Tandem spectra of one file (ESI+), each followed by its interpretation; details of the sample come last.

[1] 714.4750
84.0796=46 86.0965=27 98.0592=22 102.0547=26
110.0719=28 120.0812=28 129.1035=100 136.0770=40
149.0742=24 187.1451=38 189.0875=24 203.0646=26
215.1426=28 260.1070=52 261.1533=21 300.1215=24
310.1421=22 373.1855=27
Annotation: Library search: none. Formula: undetermined. Fragments with one fitting formula: 120.0812 C8H10N+, 102.0547 C4H8NO2+, 86.0965 C5H12N+, 84.0796 C5H10N+. tR 4.2 min.

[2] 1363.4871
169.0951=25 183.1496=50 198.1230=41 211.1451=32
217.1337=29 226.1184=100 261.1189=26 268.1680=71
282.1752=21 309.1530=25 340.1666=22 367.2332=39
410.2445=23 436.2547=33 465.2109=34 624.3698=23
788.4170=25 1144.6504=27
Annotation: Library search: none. Formula: undetermined. tR 5.1 min.

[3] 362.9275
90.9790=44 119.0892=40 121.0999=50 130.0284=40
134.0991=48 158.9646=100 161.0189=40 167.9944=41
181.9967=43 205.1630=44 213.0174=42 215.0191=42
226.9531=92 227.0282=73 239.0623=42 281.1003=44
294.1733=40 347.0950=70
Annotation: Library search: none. Formula: undetermined. tR 14.0 min.

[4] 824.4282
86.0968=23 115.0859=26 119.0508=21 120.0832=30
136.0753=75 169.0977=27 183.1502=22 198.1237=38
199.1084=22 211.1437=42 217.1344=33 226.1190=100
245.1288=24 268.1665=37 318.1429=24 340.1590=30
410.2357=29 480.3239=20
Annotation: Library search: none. Formula: undetermined. Fragments with one fitting formula: 115.0859 C5H11N2O+, 86.0968 C5H12N+. tR 4.7 min.

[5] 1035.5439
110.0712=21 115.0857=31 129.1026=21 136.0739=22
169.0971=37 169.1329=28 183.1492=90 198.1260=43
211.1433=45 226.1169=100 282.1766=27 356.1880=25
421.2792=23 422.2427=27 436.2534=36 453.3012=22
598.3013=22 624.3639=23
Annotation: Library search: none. Formula: undetermined. Fragments with one fitting formula: 115.0857 C5H11N2O+. tR 5.3 min.

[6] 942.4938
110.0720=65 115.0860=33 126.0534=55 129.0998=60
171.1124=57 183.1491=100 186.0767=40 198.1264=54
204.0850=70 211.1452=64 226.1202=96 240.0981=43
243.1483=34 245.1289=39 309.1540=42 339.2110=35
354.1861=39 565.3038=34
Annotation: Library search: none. Formula: undetermined. Fragments with one fitting formula: 115.0860 C5H11N2O+. tR 4.9 min.

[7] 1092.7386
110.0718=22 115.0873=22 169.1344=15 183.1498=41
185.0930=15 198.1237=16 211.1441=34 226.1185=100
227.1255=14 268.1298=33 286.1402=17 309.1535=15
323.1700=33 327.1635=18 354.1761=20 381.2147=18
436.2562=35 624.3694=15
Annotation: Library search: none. Formula: undetermined. Fragments with one fitting formula: 115.0873 C5H11N2O+. tR 5.1 min.

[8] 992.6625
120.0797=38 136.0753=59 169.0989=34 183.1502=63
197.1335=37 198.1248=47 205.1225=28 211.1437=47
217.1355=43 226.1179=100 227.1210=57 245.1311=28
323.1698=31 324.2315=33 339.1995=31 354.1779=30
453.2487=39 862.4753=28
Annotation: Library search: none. Formula: undetermined. tR 5.3 min.

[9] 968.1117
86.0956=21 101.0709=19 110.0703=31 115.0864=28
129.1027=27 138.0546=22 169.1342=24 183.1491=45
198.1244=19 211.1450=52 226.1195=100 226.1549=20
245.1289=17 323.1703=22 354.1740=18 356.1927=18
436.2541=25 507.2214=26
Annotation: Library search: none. Formula: undetermined. Fragments with one fitting formula: 115.0864 C5H11N2O+, 101.0709 C4H9N2O+, 86.0956 C5H12N+. tR 4.9 min.

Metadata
Organism: Homo sapiens
Instrument: maXis
Material: breast milk
Method: RPLC positive mode, maXis impact HD
Project: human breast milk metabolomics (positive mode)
Tags: breast milk, prenatal, drugs
Accession: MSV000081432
